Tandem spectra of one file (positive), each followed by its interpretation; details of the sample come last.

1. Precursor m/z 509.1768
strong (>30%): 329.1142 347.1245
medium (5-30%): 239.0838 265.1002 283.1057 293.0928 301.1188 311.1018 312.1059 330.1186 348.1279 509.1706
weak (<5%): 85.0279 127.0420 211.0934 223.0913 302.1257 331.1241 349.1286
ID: Mass differences fit C6H10O5 to 347.1245, C6H12O6 to 329.1142. Observed at 2.6 min.

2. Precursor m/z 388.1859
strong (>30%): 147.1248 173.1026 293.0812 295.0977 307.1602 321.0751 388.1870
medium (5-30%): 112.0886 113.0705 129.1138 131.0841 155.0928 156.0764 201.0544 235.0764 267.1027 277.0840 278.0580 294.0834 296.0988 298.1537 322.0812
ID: Small ions: 155.0928 C6H11N4O+, 147.1248 C5H15N4O+, 129.1138 C5H13N4+, 113.0705 C5H9N2O+. Observed at 2.8 min.

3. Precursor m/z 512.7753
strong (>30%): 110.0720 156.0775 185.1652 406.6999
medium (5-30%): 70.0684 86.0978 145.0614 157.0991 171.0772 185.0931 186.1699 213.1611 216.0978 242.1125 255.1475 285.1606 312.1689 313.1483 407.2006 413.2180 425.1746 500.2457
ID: Small ions: 171.0772 C7H11N2O3+, 145.0614 C5H9N2O3+. Observed at 3.0 min.

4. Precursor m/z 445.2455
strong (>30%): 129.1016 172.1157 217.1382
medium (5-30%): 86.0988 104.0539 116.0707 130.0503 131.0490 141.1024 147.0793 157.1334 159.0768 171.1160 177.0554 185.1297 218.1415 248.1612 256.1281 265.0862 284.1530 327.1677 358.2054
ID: Small ions: 159.0768 C6H11N2O3+, 130.0503 C5H8NO3+, 116.0707 C5H10NO2+. Observed at 3.0 min.

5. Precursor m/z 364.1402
strong (>30%): 224.0916 [C11H14NO4+]
medium (5-30%): 120.0454 [C7H6NO+] 205.0495 [C11H9O4+] 206.0814 [C11H12NO3+] 225.0965
weak (<5%): 83.0483 111.0446 129.1035 131.0007 132.0815 141.0533 160.0809 263.0719 263.1400 265.0887 266.1051 364.1406 [precursor]
ID: Ion formula probably C18H22NO7+. Observed at 3.0 min.

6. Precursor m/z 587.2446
strong (>30%): 263.1399 [C14H19N2O3+] 341.1508 389.1707 [C20H25N2O6+] 551.2232 [C26H35N2O11+]
medium (5-30%): 116.0706 [C5H10NO2+] 120.0819 [C8H10N+] 198.0917 [C13H12NO+] 246.1136 [C14H16NO3+] 247.1197 [C11H19O6+] 264.1244 [C14H18NO4+] 265.1267 342.1537 353.1492 371.1635 390.1736 407.1823 [C20H27N2O7+] 408.1867 426.1769 [C20H28NO9+] 552.2284 558.0123 569.2345 [C26H37N2O12+] 570.2322
ID: Ion formula probably C26H39N2O13+. Observed at 3.0 min.

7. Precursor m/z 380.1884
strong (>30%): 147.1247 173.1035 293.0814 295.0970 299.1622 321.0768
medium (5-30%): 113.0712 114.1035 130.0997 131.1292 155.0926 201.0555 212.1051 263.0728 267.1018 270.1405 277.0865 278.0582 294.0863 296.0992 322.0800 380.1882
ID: Small ions: 173.1035 C6H13N4O2+, 155.0926 C6H11N4O+, 147.1247 C5H15N4O+, 131.1292 C5H15N4+, 113.0712 C5H9N2O+. Observed at 3.1 min.

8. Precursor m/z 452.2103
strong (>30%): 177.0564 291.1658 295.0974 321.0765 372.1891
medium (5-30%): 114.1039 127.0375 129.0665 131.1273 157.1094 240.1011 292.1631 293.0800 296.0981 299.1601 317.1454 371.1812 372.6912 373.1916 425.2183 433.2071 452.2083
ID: Small ions: 129.0665 C5H9N2O2+. Observed at 3.1 min.

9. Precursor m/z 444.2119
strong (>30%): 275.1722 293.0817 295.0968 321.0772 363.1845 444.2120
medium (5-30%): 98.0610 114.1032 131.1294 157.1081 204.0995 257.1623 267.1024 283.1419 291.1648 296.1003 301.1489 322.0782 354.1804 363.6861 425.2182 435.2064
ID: Small ions: 157.1081 C6H13N4O+, 131.1294 C5H15N4+, 98.0610 C5H8NO+. Observed at 3.1 min.

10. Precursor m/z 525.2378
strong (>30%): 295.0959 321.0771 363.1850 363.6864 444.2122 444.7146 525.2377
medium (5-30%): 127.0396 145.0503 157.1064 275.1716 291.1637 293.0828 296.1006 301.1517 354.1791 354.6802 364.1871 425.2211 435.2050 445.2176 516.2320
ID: Mass differences fit C6H10O5 to 363.1850. Small ions: 127.0396 C6H7O3+. Observed at 3.1 min.

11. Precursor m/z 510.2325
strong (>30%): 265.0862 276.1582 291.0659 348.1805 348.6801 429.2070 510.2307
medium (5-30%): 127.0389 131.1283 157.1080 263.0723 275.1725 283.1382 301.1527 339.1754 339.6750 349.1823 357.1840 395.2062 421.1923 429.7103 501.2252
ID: Mass differences fit C6H10O5 to 348.1805. Observed at 3.2 min.

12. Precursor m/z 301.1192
strong (>30%): 185.0716 [C11H9N2O+] 211.0867 [C13H11N2O+] 239.0817 [C14H11N2O2+] 247.0863 [C16H11N2O+] 283.1091 [C16H15N2O3+]
medium (5-30%): 129.1009 159.0933 167.0620 169.0750 186.0755 193.0803 212.0941 [C13H12N2O+•] 213.0659 [C12H9N2O2+] 222.0796 [C14H10N2O+•] 223.0844 235.0865 [C15H11N2O+] 236.0970 240.0862 253.0968 [C15H13N2O2+] 265.0973 [C16H13N2O2+] 284.1141 285.1198
ID: [M+H]+ of C16H16N2O4; best candidate, uncertain: 3,4,5-trihydroxy-1-(9H-pyrido[3,4-b]indol-1-yl)pentan-1-one, O=C(CC(O)C(O)CO)c1nccc2c1[nH]c1ccccc12. Observed at 3.3 min.
Possible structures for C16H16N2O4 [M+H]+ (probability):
  3,4,5-trihydroxy-1-(9H-pyrido[3,4-b]indol-1-yl)pentan-1-one, O=C(CC(O)C(O)CO)c1nccc2c1[nH]c1ccccc12 0.52
  other 0.48

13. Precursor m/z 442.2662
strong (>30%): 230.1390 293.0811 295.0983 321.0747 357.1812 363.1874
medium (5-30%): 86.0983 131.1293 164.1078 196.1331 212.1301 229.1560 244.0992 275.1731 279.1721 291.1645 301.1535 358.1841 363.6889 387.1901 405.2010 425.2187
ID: Ion formula probably C20H36N5O6+. A better scan would help confirm this. Observed at 3.5 min.

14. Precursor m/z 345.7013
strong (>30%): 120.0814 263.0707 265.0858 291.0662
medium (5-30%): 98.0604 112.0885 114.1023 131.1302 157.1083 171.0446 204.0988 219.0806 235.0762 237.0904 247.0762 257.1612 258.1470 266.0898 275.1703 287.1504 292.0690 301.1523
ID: Small ions: 131.1302 C5H15N4+, 120.0814 C8H10N+, 114.1023 C5H12N3+, 98.0604 C5H8NO+. Observed at 3.5 min.

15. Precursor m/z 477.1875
strong (>30%): 235.0871 [C15H11N2O+]
medium (5-30%): 236.0903 265.0975 [C16H13N2O2+] 283.1074 [C16H15N2O3+] 445.1599 [C22H25N2O8+] 446.1638
weak (<5%): 247.0879 [C16H11N2O+] 266.1024 284.1118
ID: C23H29N2O9+; most likely C23H28N2O9 as [M+H]+. No structure assigned. Observed at 3.6 min.

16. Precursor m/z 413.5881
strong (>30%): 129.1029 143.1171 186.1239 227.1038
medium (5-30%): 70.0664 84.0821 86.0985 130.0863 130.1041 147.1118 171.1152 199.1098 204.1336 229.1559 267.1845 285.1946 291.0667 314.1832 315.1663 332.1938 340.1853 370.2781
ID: Small ions: 129.1029 C6H13N2O+. Observed at 3.6 min.

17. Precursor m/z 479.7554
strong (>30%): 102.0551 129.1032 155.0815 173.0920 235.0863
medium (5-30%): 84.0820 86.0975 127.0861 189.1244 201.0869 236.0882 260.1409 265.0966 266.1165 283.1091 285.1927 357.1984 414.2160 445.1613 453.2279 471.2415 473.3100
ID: Small ions: 173.0920 C7H13N2O3+, 129.1032 C6H13N2O+, 102.0551 C4H8NO2+, 86.0975 C5H12N+. Observed at 3.6 min.

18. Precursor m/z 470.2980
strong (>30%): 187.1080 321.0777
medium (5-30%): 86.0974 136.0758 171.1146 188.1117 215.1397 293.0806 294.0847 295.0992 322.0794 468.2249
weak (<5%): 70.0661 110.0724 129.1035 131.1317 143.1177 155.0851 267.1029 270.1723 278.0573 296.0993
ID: Ion formula probably C22H40N5O6+. Some main peaks are unassigned, so the spectrum may be mixed. Observed at 3.7 min.

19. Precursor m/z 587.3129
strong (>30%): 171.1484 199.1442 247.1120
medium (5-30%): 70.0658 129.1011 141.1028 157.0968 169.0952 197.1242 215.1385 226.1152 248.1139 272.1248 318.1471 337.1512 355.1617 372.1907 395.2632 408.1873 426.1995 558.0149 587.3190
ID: Small ions: 141.1028 C7H13N2O+, 70.0658 C4H8N+. Observed at 3.8 min.

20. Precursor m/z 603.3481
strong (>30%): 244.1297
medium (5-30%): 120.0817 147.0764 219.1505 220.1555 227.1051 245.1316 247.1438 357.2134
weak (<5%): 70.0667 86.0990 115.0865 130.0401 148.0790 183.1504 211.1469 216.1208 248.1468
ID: Small ions: 147.0764 C5H11N2O3+, 120.0817 C8H10N+. Observed at 3.9 min.

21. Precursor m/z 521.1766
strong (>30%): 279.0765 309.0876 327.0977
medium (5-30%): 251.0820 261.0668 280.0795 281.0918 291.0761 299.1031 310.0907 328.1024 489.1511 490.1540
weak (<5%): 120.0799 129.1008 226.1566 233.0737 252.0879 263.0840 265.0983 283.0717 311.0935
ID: Mass differences fit CH4O to 489.1511. Ranked ion formulas (unconfirmed): C24H29N2O11+, score 0.12. Observed at 3.9 min.

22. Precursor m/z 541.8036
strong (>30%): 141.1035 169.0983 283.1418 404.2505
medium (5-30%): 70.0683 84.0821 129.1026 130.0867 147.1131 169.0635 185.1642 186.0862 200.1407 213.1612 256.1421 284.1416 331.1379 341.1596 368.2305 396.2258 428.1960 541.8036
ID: Small ions: 147.1131 C6H15N2O2+, 141.1035 C7H13N2O+, 130.0867 C6H12NO2+. Observed at 4.0 min.

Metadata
Source given for the study: food metagenome
Acquired on: maXis
Run details: method: C18 RP-UHPLC, positive mode, Bruker maXis Impact; material: Swafford mystery beer 2; extract: ethanol extraction; beverage category: grain/grass
Project: GFOP beverage
